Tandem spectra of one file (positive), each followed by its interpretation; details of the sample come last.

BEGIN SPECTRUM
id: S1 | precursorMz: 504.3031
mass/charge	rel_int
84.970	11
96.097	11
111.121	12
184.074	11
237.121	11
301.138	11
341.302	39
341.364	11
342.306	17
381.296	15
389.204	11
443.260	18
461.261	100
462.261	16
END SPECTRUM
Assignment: Fragments: 462.261 C20H42NNaO7P+, 461.261 C21H43NaO7P+. A weak lead: LPE 18:0, C23H48NO7P, [M+Na]+. Confidence 0.58. tR 447 s.

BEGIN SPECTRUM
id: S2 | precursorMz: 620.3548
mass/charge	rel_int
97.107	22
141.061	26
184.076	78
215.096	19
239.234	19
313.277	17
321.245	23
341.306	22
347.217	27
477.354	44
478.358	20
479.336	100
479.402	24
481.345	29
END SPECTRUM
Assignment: Losses from the precursor: C2H8NO4P to 479.336. No formula scored well. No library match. tR 461 s.

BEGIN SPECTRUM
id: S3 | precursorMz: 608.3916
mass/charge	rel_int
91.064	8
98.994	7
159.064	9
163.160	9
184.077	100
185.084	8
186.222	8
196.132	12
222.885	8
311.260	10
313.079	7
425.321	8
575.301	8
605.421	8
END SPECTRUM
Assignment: Tentative composition C30H59NO9P+. A better scan would help confirm this. Confidence 0.79. tR 466 s.

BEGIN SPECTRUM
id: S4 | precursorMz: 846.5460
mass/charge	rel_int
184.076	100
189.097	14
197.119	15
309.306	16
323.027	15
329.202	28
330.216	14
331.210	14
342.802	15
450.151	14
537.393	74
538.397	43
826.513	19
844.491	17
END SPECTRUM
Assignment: Tentative composition C44H81NO12P+. Confidence 0.60. tR 472 s.

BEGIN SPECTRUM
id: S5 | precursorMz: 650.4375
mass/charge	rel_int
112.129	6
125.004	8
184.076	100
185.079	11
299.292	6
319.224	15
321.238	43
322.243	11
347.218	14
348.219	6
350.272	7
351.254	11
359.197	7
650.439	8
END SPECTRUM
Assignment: Fragment formulas: 359.197 C18H32O5P+, 351.254 C21H35O4+. Likely the lipid PC 25:1;O (C33H64NO9P, [M+H]+). Confidence 0.75. tR 473 s.

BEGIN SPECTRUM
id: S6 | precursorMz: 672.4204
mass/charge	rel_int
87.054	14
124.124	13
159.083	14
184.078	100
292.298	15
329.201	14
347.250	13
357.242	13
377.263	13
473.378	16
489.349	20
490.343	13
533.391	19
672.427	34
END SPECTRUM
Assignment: Tentative composition C33H64NNaO9P+. A better scan would help confirm this. tR 476 s.

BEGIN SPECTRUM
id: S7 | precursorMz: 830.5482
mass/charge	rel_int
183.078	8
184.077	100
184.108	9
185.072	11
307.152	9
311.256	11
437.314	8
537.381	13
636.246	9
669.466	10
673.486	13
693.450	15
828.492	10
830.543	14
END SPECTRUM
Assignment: Tentative composition C44H81NO11P+. A better scan would help confirm this. Confidence 0.81. tR 485 s.

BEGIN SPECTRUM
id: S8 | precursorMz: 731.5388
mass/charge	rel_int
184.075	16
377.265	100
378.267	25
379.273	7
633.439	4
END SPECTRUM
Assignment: Tentative composition C42H76NaO8+. A better scan would help confirm this. Confidence 0.69. tR 489 s.

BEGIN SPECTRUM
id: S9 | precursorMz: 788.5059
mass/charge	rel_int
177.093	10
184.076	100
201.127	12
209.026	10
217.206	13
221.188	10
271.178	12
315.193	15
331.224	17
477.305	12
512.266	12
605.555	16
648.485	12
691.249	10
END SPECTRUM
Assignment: Main product ions: 648.485 C38H66NO7+, 201.127 C14H17O+. Tentative composition C41H75NO11P+. Confidence 0.58. tR 492 s.

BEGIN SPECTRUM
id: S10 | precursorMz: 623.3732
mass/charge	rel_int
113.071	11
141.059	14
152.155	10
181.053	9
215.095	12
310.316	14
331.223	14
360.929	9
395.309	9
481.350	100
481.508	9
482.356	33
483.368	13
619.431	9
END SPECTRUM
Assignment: Small ions: 113.071 C5H9N2O+. No formula scored well. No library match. tR 493 s.

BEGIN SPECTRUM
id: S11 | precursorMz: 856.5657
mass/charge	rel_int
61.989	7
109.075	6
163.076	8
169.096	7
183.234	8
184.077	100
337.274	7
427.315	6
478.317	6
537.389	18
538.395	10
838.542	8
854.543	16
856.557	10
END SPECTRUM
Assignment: Likely the lipid PC 38:5;O3 (C46H82NO11P, [M+H]+). A better scan would help confirm this. Confidence 0.70. tR 495 s.

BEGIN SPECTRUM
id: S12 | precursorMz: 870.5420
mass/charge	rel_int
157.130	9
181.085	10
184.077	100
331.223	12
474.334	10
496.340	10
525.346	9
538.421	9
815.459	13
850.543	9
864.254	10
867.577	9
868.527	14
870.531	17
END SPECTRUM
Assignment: Tentative composition C46H81NO12P+. A better scan would help confirm this. tR 496 s.

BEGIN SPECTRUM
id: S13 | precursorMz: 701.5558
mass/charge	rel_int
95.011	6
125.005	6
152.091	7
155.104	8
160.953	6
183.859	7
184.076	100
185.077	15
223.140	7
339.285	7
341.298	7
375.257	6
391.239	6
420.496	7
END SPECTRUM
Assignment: Likely the lipid SM 34:2;O2 (C39H77N2O6P, [M+H]+). Confidence 0.87. tR 500 s.

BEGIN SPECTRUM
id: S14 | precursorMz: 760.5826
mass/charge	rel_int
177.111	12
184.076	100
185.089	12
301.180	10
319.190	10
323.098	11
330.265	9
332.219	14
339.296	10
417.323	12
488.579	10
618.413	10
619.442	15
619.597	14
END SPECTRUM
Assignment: Fragment formulas: 618.413 C32H61NO8P+, 330.265 C18H36NO4+, 319.190 C19H27O4+, 301.180 C19H25O3+. Ion C42H83NO8P+, likely [M+H]+ of C42H82NO8P; structure open. Likely class: Glycerophospholipids. Confidence 0.82. tR 500 s.

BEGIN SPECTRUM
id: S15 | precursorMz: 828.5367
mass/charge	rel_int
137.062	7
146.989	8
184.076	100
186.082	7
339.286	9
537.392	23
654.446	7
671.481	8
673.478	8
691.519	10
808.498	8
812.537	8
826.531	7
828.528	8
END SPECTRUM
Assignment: Main product ions: 673.478 C37H70O8P+, 671.481 C41H68O5P+, 537.392 C28H58O7P+. Tentative composition C44H79NO11P+. Likely class: Glycerophospholipids. Confidence 0.82. tR 502 s.
Ranked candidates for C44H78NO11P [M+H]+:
- CCCCCC=CCC1C(=CC2OC2CCCC(=O)OC(COC(=O)CCCCCCCCCCCCCCC)COP(=O)([O-])OCC[N+](C)(C)C)C(=O)CC1O (30%)
- CCC=CCC(O)C=CC1C2CC(OO2)C1CC=CCCCC(=O)OC(COC(=O)CCCCCCCCCCCCCCC)COP(=O)([O-])OCC[N+](C)(C)C (4%)
- none of these (66%)

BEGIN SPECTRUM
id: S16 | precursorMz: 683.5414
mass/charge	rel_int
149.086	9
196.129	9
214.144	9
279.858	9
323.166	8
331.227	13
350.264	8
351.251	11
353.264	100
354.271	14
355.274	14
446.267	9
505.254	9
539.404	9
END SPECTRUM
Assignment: The ion is C38H76NaO8+. A better scan would help confirm this. Confidence 0.92. tR 511 s.

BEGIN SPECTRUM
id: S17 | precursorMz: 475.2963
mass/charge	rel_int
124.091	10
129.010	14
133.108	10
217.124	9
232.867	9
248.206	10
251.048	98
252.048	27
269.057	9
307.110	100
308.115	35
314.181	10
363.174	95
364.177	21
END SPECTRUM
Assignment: Tentative composition C28H44O4P+. A better scan would help confirm this. Confidence 0.86. tR 521 s.
Ranked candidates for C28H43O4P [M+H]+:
- CC(C)(C)CC(C)(C)c1ccc(OP(=O)(O)Oc2ccc(C(C)(C)CC(C)(C)C)cc2)cc1 (16%)
- bis(4-tert-butylphenyl) 2-ethylhexyl phosphate, CCCCC(CC)COP(=O)(Oc1ccc(C(C)(C)C)cc1)Oc1ccc(C(C)(C)C)cc1 (7%)
- bis(2,4-ditert-butylphenyl) hydrogen phosphate, CC(C)(C)c1ccc(OP(=O)(O)Oc2ccc(C(C)(C)C)cc2C(C)(C)C)c(C(C)(C)C)c1 (5%)
- bis(4-octylphenyl) hydrogen phosphate, CCCCCCCCc1ccc(OP(=O)(O)Oc2ccc(CCCCCCCC)cc2)cc1 (5%)
- 2-hexyldecyl diphenyl phosphate, CCCCCCCCC(CCCCCC)COP(=O)(Oc1ccccc1)Oc1ccccc1 (3%)
- none of these (64%)

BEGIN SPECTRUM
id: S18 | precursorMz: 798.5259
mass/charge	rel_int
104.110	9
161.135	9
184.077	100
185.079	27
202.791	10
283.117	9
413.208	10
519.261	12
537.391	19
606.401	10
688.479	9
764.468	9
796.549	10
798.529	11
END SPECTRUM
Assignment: Main product ions: 537.391 C28H58O7P+, 413.208 C21H34O6P+. Tentative composition C43H77NO10P+. tR 525 s.

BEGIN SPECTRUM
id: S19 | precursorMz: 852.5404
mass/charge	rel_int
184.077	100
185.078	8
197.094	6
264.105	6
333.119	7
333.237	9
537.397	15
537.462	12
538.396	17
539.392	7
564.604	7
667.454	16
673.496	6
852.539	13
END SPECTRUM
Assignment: A weak lead: PC 38:7;O3, C46H78NO11P, [M+H]+. A better scan would help confirm this. Confidence 0.61. tR 527 s.

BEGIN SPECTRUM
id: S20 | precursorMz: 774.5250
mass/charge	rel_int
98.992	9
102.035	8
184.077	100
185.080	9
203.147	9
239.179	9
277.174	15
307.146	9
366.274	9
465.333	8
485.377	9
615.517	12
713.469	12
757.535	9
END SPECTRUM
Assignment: Peaks explained: 615.517 C36H71O7+, 485.377 C28H54O4P+, 307.146 C17H24O3P+, 239.179 C18H23+. Tentative composition C41H77NO10P+. tR 531 s.

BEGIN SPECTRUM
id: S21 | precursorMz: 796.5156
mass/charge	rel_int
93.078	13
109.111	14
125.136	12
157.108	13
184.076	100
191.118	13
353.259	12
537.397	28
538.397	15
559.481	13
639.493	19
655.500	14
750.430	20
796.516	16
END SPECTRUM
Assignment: Losses from the precursor: C2H8NO4P to 655.500. Tentative composition C43H75NO10P+. A better scan would help confirm this. Confidence 0.79. tR 533 s.

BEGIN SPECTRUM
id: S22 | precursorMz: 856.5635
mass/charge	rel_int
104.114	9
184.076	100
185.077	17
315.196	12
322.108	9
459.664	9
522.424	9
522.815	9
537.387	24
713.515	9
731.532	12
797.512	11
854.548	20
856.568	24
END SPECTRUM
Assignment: A weak lead: PC 38:5;O3, C46H82NO11P, [M+H]+. A better scan would help confirm this. Confidence 0.67. tR 536 s.

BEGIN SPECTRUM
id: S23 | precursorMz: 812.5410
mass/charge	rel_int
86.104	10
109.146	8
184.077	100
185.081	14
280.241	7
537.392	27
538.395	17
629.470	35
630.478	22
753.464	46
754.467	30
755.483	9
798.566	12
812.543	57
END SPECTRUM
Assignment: Tentative composition C44H79NO10P+. Likely class: Glycerophospholipids. Confidence 0.58. tR 543 s.

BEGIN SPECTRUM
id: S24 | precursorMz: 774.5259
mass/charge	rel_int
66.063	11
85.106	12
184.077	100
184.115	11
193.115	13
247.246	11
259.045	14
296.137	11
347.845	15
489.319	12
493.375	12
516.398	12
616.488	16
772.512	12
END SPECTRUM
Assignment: Fragments: 616.488 C38H67NO3P+, 489.319 C22H50O9P+. Likely the lipid PS 35:2 (C41H76NO10P, [M+H]+). Confidence 0.75. tR 553 s.

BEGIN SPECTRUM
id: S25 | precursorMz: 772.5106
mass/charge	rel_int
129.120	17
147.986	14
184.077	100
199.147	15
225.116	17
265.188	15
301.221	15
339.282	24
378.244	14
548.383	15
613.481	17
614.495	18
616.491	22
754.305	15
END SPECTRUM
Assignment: Fragments: 614.495 C35H68NO7+, 378.244 C25H32NO2+, 199.147 C15H19+. Tentative composition C41H75NO10P+. tR 557 s.

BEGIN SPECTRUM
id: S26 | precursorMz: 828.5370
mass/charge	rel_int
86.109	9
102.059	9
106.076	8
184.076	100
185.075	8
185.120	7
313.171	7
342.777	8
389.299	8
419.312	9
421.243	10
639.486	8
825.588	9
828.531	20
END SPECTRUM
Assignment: Tentative composition C44H79NO11P+. Confidence 0.60. tR 562 s.
Ranked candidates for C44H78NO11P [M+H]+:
- CCCCCC=CCC1C(=CC2OC2CCCC(=O)OC(COC(=O)CCCCCCCCCCCCCCC)COP(=O)([O-])OCC[N+](C)(C)C)C(=O)CC1O (30%)
- none of these (70%)

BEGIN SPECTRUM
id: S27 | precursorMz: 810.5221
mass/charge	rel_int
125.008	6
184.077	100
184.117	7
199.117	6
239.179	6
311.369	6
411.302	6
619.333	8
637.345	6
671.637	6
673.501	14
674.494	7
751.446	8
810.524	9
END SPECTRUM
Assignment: Tentative composition C44H77NO10P+. A better scan would help confirm this. Confidence 0.78. tR 568 s.

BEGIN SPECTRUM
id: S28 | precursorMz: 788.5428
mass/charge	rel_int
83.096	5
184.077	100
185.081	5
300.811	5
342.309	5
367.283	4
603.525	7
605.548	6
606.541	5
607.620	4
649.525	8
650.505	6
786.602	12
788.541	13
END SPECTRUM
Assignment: Assigned ions: 605.548 C39H73O4+, 367.283 C22H39O4+. A weak lead: PS 36:2, C42H78NO10P, [M+H]+. Confidence 0.58. tR 576 s.

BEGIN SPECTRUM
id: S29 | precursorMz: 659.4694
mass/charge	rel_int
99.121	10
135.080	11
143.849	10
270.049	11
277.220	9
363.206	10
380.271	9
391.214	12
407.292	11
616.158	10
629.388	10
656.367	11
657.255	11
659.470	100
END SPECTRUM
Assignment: Tentative composition C34H68NaO10+. This ion alone may not settle the call. tR 578 s.

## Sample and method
Organism or sample type: Mus musculus
Mass spectrometer: maXis
Sex: female
Health: healthy
Extract: ethanol-water (9:1)
Method: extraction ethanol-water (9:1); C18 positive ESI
Genotype: germ free
Project: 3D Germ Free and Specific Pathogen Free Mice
